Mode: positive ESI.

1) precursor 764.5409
'176.869': 1; '194.899': 97; '401.162': 1
'448.253': 3; '475.192': 1; '493.178': 2
'522.282': 4; '569.700': 4; '570.488': 79 = C37H64NO3+ (C3H15O7P lost)
'591.494': 3; '592.495': 100 = C36H66NO5+ (C4H13O5P lost); '610.605': 8
'705.388': 1; '746.442': 3
Assignment: Tentative composition C40H79NO10P+. This scan alone may not settle the call. tR 16.0 min.

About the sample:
Mass spectrometer: LTQ Velos ETD
Run type: pooled QC
Method: LC-MS/MS lipidomics, positive mode
Dataset: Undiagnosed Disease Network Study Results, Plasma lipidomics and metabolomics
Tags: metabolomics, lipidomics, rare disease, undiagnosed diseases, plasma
